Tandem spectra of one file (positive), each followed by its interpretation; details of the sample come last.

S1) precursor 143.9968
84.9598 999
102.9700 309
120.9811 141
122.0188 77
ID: Likely inorganic or metal-containing ion. (p = 0.80). Retention time: 0.1 min.

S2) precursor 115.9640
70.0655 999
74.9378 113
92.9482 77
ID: Probably not a sample metabolite as such: nickel adduct ion, NiC2H4NO+. This scan alone may not settle the call. (p = 0.81). Retention time: 0.2 min.

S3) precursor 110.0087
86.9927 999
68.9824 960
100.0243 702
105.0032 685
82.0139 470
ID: Probably not a sample metabolite as such: magnesium adduct ion, MgC3H4NO2+. (p = 0.97). Retention time: 0.2 min.

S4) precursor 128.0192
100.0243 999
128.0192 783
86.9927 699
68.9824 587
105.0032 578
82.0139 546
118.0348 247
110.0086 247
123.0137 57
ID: Probably not a sample metabolite as such: magnesium adduct ion, MgC3H6NO3+. (p = 0.73). Retention time: 0.2 min.

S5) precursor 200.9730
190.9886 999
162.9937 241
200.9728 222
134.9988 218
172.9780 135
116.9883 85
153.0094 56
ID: Probably not a sample metabolite as such: calcium adduct ion, CaC8H3NO3+. (p = 0.93). Retention time: 0.2 min.

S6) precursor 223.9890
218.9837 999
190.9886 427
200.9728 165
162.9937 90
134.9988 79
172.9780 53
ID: Likely metal adduct ion. (p = 0.58). Retention time: 0.3 min.

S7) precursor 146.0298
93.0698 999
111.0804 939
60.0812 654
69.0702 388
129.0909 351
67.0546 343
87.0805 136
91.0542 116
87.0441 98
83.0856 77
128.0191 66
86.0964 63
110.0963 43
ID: Probably not a sample metabolite as such: magnesium adduct ion, MgC3H8NO4+. This scan alone may not settle the call. (p = 0.94). Retention time: 0.3 min.

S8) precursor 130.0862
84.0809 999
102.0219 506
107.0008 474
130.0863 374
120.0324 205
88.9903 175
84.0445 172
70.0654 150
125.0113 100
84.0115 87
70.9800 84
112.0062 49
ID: Ion C6H12NO2+, likely [M+H]+ of C6H11NO2; structure open. Retention time: 0.3 min.

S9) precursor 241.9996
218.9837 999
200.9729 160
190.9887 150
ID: Likely inorganic or metal-containing ion. (p = 0.80). Retention time: 0.3 min.

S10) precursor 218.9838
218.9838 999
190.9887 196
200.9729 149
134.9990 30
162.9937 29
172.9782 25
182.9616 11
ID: Likely inorganic or metal-containing ion. This scan alone may not settle the call. (p = 0.78). Retention time: 0.3 min.

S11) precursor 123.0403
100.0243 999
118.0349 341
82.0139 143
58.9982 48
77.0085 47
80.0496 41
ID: Probably not a sample metabolite as such: magnesium adduct ion, MgC4H7N2O+. (p = 0.90). Retention time: 0.3 min.

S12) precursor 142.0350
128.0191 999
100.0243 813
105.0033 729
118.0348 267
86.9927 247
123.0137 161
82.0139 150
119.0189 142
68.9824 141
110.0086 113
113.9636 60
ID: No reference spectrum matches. No confident formula. Mass differences fit CH4O to 110.0086, C2H2O to 100.0243, C2H4O2 to 82.0139. Retention time: 0.3 min.

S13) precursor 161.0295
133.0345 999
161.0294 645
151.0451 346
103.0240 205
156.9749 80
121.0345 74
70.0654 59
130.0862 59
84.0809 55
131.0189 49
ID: Probably not a sample metabolite as such: magnesium adduct ion, MgC4H9O5+. This scan alone may not settle the call. (p = 0.92). Retention time: 0.3 min.

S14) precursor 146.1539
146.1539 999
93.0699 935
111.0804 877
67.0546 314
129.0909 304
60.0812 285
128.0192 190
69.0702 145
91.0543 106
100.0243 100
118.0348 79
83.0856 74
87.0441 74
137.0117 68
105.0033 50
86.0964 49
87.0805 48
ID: Tentative composition C8H20NO+. Retention time: 0.3 min.

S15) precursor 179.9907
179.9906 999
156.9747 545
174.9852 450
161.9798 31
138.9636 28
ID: Likely inorganic or metal-containing ion. (p = 0.80). Retention time: 0.3 min.

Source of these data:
Source given for the study: environmental samples
Instrument: Q Exactive
Run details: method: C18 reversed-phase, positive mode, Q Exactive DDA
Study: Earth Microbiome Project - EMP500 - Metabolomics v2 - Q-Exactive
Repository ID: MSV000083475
